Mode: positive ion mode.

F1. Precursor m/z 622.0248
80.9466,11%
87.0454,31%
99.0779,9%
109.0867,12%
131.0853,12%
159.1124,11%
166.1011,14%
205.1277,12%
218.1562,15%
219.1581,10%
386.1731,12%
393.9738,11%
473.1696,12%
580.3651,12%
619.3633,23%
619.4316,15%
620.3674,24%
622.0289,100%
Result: No annotation. Elutes at 11.6 min.

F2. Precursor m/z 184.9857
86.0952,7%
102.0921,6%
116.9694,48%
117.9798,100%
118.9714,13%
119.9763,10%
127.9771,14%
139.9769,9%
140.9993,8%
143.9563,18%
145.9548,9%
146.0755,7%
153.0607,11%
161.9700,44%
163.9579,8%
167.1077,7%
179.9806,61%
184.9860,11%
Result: Likely inorganic or metal-containing ion. (p = 0.80). Elutes at 11.6 min.

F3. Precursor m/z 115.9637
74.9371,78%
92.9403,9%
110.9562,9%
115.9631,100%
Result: Likely inorganic or metal-containing ion. A better scan would help confirm this. (p = 0.67). Elutes at 11.6 min.

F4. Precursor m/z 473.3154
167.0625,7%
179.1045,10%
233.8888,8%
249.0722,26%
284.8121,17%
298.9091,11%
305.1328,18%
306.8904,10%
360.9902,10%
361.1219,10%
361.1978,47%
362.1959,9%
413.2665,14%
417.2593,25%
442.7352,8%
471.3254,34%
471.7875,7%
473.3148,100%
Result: Best ion formula, uncertain: C29H46O3P+. A better scan would help confirm this. Elutes at 11.9 min.

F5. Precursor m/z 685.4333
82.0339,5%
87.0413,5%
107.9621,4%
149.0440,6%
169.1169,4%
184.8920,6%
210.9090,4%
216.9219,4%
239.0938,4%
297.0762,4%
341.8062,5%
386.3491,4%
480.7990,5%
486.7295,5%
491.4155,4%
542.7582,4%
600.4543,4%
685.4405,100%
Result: Best ion formula, uncertain: C42H63NaO4P+. This ion alone may not settle the call. Elutes at 12.1 min.

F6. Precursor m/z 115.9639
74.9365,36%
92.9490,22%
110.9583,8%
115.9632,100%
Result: Likely inorganic or metal-containing ion. (p = 0.80). Elutes at 12.2 min.

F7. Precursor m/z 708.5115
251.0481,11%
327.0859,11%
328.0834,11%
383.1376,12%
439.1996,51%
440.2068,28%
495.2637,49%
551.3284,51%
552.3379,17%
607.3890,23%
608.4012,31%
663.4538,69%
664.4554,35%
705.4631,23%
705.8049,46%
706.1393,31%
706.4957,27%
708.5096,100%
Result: Candidate ion formulas, none certain: C37H76NO7P2+ (score 0.14, explains 83%). Neutral losses: C2H7N to 663.4538. Elutes at 12.3 min.

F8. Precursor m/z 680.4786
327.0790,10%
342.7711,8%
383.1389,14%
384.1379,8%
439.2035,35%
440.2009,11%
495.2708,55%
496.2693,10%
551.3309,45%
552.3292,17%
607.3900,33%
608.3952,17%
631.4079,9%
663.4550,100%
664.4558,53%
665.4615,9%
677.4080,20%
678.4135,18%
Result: [M+NH4]+ of C42H63O4P; probably Tris(2,4-di-tert-butylphenyl)phosphate, CC(C)(C)c1ccc(OP(=O)(Oc2ccc(C(C)(C)C)cc2C(C)(C)C)Oc2ccc(C(C)(C)C)cc2C(C)(C)C)c(C(C)(C)C)c1 or a near isomer. (p = 0.81). Elutes at 12.3 min.
Candidates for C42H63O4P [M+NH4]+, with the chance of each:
  Tris(2,4-di-tert-butylphenyl)phosphate, CC(C)(C)c1ccc(OP(=O)(Oc2ccc(C(C)(C)C)cc2C(C)(C)C)Oc2ccc(C(C)(C)C)cc2C(C)(C)C)c(C(C)(C)C)c1, p=0.38
  none of these, p=0.62

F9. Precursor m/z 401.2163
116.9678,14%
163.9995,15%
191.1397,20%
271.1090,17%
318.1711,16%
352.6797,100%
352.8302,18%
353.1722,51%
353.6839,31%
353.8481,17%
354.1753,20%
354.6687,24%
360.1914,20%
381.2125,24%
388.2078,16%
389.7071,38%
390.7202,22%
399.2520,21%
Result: Neutral losses: HF to 381.2125. Elutes at 12.3 min.

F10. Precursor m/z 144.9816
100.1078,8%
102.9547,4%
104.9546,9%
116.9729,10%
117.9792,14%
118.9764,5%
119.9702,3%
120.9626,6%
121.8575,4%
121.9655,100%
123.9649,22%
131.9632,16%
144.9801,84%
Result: Likely inorganic or metal-containing ion. (p = 0.80). Elutes at 12.4 min.

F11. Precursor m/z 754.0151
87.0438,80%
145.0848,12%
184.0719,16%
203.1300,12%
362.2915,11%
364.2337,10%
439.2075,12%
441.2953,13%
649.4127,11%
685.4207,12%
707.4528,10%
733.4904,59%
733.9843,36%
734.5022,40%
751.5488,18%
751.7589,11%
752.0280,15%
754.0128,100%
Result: Best ion formula, uncertain: C29H17NNaO22+. Elutes at 12.4 min.

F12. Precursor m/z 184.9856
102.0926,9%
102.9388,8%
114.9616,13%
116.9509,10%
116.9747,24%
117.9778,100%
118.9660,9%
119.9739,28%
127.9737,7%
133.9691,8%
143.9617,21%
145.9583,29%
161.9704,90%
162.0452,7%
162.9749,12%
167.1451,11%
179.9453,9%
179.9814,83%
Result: Likely inorganic or metal-containing ion. (p = 0.80). Elutes at 12.7 min.

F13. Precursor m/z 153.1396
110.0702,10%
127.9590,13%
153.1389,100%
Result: Best ion formula, uncertain: C9H17N2+. A better scan would help confirm this. Elutes at 12.8 min.

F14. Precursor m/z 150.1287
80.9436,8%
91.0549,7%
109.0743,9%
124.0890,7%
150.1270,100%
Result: Best ion formula, uncertain: C10H16N+. A better scan would help confirm this. Elutes at 12.9 min.

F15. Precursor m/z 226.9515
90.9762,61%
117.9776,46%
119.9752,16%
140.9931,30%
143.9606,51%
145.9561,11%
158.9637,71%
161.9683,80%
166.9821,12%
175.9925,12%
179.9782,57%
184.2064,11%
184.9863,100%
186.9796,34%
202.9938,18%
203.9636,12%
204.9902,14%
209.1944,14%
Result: Likely inorganic or metal-containing ion. (p = 0.80). Elutes at 13.0 min.

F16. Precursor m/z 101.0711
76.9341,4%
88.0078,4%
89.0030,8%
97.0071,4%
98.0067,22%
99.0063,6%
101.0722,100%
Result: Best ion formula, uncertain: C4H9N2O+. A better scan would help confirm this. Elutes at 13.0 min.

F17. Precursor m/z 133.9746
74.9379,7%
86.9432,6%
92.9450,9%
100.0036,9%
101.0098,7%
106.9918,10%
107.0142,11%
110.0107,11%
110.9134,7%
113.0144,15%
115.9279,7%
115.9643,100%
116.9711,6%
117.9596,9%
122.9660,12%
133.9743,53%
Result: Likely inorganic or metal-containing ion. (p = 0.80). Elutes at 13.3 min.

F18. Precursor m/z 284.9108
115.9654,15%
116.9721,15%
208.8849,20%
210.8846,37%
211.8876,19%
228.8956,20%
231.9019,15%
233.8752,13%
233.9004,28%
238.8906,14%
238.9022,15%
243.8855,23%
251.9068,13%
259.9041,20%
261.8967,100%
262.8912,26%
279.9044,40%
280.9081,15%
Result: Likely inorganic or metal-containing ion. A better scan would help confirm this. (p = 0.69). Elutes at 13.3 min.

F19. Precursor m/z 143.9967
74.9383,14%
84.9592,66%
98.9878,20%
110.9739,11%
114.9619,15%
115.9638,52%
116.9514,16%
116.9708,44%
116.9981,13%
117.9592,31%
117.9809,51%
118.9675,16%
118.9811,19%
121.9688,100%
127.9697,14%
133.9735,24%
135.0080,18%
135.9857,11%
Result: Likely inorganic or metal-containing ion. (p = 0.80). Elutes at 13.3 min.

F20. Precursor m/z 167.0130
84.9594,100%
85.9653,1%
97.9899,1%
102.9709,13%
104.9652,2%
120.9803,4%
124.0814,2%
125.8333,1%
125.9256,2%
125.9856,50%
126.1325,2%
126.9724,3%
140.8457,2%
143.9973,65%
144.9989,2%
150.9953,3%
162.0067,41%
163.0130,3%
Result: Likely inorganic or metal-containing ion. (p = 0.80). Elutes at 13.4 min.

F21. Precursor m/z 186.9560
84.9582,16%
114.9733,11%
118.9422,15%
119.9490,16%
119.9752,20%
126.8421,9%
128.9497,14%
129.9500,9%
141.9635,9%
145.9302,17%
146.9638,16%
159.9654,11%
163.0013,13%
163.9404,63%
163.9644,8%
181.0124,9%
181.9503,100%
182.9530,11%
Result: Likely inorganic or metal-containing ion. (p = 0.80). Elutes at 13.6 min.

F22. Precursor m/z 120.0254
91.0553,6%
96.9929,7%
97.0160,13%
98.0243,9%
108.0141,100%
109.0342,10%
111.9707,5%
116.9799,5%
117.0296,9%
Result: Unknown. Elutes at 13.6 min.

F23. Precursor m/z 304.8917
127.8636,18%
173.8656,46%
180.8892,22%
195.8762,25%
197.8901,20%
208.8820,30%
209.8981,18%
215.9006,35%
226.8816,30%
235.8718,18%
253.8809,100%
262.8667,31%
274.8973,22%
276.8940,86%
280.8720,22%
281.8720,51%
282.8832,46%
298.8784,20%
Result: Likely inorganic or metal-containing ion. A better scan would help confirm this. (p = 0.78). Elutes at 13.8 min.

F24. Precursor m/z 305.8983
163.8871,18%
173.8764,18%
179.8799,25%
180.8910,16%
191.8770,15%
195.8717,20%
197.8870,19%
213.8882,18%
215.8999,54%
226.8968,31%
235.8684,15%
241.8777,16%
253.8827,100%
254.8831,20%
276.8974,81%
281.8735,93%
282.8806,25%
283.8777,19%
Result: Likely inorganic or metal-containing ion. (p = 0.80). Elutes at 13.8 min.

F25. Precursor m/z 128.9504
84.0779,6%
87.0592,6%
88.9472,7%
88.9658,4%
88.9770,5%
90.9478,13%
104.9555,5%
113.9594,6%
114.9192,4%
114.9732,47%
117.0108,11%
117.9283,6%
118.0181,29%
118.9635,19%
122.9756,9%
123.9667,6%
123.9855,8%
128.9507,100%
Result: Best ion formula, uncertain: C2H3Cl2O2+. A better scan would help confirm this. Some main peaks are unassigned, so the spectrum may be mixed. Elutes at 13.9 min.

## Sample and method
Organism or sample type: Mus musculus
Instrument: maXis
Treatment: poly I:C, Streptococcus
Material: urine
Study: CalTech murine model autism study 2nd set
